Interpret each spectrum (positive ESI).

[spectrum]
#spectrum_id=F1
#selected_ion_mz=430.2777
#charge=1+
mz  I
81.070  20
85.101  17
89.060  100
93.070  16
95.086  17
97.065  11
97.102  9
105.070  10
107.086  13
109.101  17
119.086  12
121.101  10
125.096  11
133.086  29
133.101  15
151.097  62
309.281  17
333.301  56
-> Low-mass fragments fit 151.097 C6H15O4+, 133.101 C10H13+, 133.086 C6H13O3+, 119.086 C9H11+, 109.101 C8H13+, 107.086 C8H11+, 105.070 C8H9+, 97.102 C7H13+, 97.065 C6H9O+, 95.086 C7H11+, 93.070 C7H9+, 89.060 C4H9O2+, 85.101 C6H13+, 81.070 C6H9+. Formula: undetermined. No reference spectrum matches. Retention 6.4 min.

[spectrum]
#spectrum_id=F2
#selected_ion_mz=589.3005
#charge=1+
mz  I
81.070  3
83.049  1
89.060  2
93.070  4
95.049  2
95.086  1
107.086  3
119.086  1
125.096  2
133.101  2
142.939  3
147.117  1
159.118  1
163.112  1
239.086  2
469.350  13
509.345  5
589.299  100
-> Precursor loses SO3 to 509.345. Low-mass fragments fit 159.118 C12H15+, 147.117 C11H15+, 133.101 C10H13+, 119.086 C9H11+, 107.086 C8H11+, 95.086 C7H11+, 95.049 C6H7O+, 93.070 C7H9+, 89.060 C4H9O2+, 83.049 C5H7O+, 81.070 C6H9+. Formula: undetermined. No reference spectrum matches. Retention 6.5 min.

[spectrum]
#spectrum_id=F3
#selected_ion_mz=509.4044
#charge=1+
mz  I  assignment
81.070  13  C6H9+
83.086  6  C6H11+
85.101  16  C6H13+
89.060  100
93.070  8  C7H9+
95.086  8  C7H11+
97.101  7  C7H13+
107.086  11  C8H11+
109.101  8  C8H13+
119.086  6  C9H11+
121.101  8
133.086  39
133.101  6  C10H13+
135.117  6  C10H15+
167.107  11  C10H15O2+
177.112  9
191.106  6  C12H15O2+
209.118  11  C12H17O3+
-> Tentative composition C27H57O8+. Another ion of the same compound would help confirm this. (p = 0.56). Retention 6.9 min.

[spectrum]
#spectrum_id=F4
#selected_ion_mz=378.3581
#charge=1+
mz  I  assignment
83.086  3
85.014  2
85.101  17  C6H13+
87.044  3
89.060  100
97.101  3
107.070  6  C4H11O3+
133.086  19
151.097  39  C6H15O4+
342.188  2
361.330  15  C21H45O4+ loss of NH3
-> Tentatively 2-[2-(2-pentadecoxyethoxy)ethoxy]ethanol, CCCCCCCCCCCCCCCOCCOCCOCCO or a related isomer (C21H44O4, [M+NH4]+). Class: Organooxygen compounds. (p = 0.66). Retention 7.2 min.
Chance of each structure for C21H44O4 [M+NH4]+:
  2-[2-(2-pentadecoxyethoxy)ethoxy]ethanol, CCCCCCCCCCCCCCCOCCOCCOCCO: 0.66
  something else: 0.34

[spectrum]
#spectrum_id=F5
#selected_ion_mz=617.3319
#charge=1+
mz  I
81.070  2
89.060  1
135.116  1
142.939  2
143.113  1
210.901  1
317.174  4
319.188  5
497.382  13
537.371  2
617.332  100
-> Low-mass fragments fit 135.116 C10H15+, 89.060 C4H9O2+, 81.070 C6H9+. Formula: undetermined. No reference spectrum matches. Retention 7.4 min.

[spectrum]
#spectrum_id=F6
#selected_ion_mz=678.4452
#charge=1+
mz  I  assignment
83.086  5  C6H11+
85.101  15  C6H13+
87.044  6  C4H7O2+
89.060  100  C4H9O2+
95.086  3
97.101  9  C7H13+
99.117  4  C7H15+
107.086  4  C8H11+
111.117  4  C8H15+
117.091  8  C6H13O2+
119.086  3
125.096  4
133.086  47  C6H13O3+
177.112  18  C8H17O4+
299.295  6  C19H39O2+
581.462  26  C31H65O9+ loss of H3NO3S
598.493  14
678.454  14  C31H68NO12S+ (precursor)
-> C31H68NO12S+; most likely C31H64O12S as [M+NH4]+. No structure assigned. (p = 0.76). Retention 7.4 min.
Chance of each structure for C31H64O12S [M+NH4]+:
  CCCCCCCCCCCCCCCOCCOCCOCCOCCOCCOCCOCCOCCOS(=O)(=O)O (in silico): 0.17
  something else: 0.83

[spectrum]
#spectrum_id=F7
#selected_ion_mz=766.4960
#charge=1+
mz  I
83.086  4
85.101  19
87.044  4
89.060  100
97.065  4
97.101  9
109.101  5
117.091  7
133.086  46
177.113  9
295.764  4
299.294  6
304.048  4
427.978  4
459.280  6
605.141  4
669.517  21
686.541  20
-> Precursor loses SO3 to 686.541. Low-mass fragments fit 133.086 C6H13O3+, 117.091 C6H13O2+, 109.101 C8H13+, 97.101 C7H13+, 89.060 C4H9O2+, 85.101 C6H13+. Formula: undetermined. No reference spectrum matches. Retention 7.5 min.

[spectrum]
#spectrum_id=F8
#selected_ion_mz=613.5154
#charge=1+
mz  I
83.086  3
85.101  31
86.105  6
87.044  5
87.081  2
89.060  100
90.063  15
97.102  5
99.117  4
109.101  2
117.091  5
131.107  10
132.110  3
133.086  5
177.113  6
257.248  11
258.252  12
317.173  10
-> Low-mass fragments fit 133.086 C6H13O3+, 131.107 C7H15O2+, 117.091 C6H13O2+, 97.102 C7H13+, 89.060 C4H9O2+, 87.044 C4H7O2+, 85.101 C6H13+. Formula: undetermined. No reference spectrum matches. Retention 7.6 min.

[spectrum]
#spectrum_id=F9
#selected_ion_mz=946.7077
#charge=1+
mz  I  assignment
81.070  12  C6H9+
83.086  26  C6H11+
87.044  15  C4H7O2+
89.060  100  C4H9O2+
95.086  15  C7H11+
97.101  22  C7H13+
109.102  9  C8H13+
111.117  9  C8H15+
117.091  8  C6H13O2+
123.117  7  C9H15+
133.086  45  C6H13O3+
177.112  11  C8H17O4+
248.155  5
342.055  4
378.463  4
621.213  5
637.965  4
946.698  5  C48H100NO16+ (precursor)
-> Tentatively CCCCCCCCC=CCCCCCCCCOCCOCCOCCOCCOCCOCCOCCOCCOCCOCCOCCOCCOCCOCCOCCO or a related isomer (C48H96O16, [M+NH4]+). (p = 0.50). Retention 7.8 min.
Chance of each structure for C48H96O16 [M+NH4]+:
  CCCCCCCCC=CCCCCCCCCOCCOCCOCCOCCOCCOCCOCCOCCOCCOCCOCCOCCOCCOCCOCCO: 0.38
  something else: 0.62

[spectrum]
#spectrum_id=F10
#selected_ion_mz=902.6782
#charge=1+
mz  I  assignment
81.070  14  C6H9+
83.086  24  C6H11+
85.101  4
87.044  17  C4H7O2+
89.060  100  C4H9O2+
95.086  12  C7H11+
97.101  24  C7H13+
109.101  10  C8H13+
111.117  11  C8H15+
117.091  9  C6H13O2+
123.117  3
133.086  48  C6H13O3+
137.132  4  C10H17+
165.164  2
177.112  13  C8H17O4+
353.217  2
549.273  2
827.642  2
-> C46H96NO15+; most likely C46H92O15 as [M+NH4]+. No structure assigned. (p = 0.76). Retention 7.8 min.
Chance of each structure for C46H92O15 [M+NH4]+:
  CCCCCCCCC=CCCCCCCCCOCCOCCOCCOCCOCCOCCOCCOCCOCCOCCOCCOCCOCCOCCO (in silico): 0.07
  CCCCCCCCCCCCCCCCCCCC(=O)OCCOCCOCCOCCOCCOCCOCCOCCOCCOCCOCCOCCOCCO: 0.06
  something else: 0.87

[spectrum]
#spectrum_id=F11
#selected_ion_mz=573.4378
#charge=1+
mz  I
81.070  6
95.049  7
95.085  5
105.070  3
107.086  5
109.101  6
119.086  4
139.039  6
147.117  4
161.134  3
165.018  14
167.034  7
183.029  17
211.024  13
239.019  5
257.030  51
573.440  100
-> Low-mass fragments fit 147.117 C11H15+, 139.039 C7H7O3+, 119.086 C9H11+, 109.101 C8H13+, 107.086 C8H11+, 105.070 C8H9+, 95.085 C7H11+, 95.049 C6H7O+, 81.070 C6H9+. Formula: undetermined. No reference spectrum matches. Retention 7.9 min.

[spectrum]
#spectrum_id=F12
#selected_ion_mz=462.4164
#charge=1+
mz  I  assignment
81.070  9  C6H9+
83.086  19  C6H11+
89.060  100
95.086  10  C7H11+
97.065  4
97.101  23  C7H13+
107.070  7  C4H11O3+
109.101  6  C8H13+
111.117  15  C8H15+
125.133  4  C9H17+
133.086  37
151.097  6  C6H15O4+
177.112  12
195.123  42  C8H19O5+
272.151  4
300.247  4
406.849  4
445.389  32  C26H53O5+ loss of NH3
-> Tentatively 2-[2-[2-(2-octadec-9-enoxyethoxy)ethoxy]ethoxy]ethanol, CCCCCCCCC=CCCCCCCCCOCCOCCOCCOCCO or a related isomer (C26H52O5, [M+NH4]+). (p = 0.63). Retention 8.1 min.
Chance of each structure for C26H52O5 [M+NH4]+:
  2-[2-[2-(2-octadec-9-enoxyethoxy)ethoxy]ethoxy]ethanol, CCCCCCCCC=CCCCCCCCCOCCOCCOCCOCCO: 0.63
  something else: 0.37

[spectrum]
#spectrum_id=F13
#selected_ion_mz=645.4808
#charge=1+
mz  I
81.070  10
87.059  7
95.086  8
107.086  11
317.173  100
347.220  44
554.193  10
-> Low-mass fragments fit 107.086 C8H11+, 95.086 C7H11+, 81.070 C6H9+. Formula: undetermined. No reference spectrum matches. Retention 8.1 min.

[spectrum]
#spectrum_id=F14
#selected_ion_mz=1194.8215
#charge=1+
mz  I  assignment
83.050  8  C5H7O+
107.049  24  C7H7O+
125.097  7
125.903  6
136.911  7
163.112  39  C11H15O+
176.158  7
205.122  10  C13H17O2+
219.175  100  C15H23O+
259.171  10  C17H23O2+
415.176  14  C23H27O7+
563.228  64
619.291  27
675.356  22
729.294  14  C41H45O12+
731.413  17  C44H59O9+
785.357  9  C45H53O12+
920.367  8
-> Tentative composition C73H112NO12+. (p = 0.69). Retention 9.3 min.

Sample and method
Study organism: Homo sapiens
Instrument: Q Exactive
Preparation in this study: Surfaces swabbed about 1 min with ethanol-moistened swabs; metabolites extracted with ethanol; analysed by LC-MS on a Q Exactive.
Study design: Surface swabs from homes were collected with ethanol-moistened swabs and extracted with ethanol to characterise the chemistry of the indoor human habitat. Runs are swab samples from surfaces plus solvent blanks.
Sample metadata: material: surface swab; setting: house; extract: ethanol
Dataset: Homechem LCMS data
Accession: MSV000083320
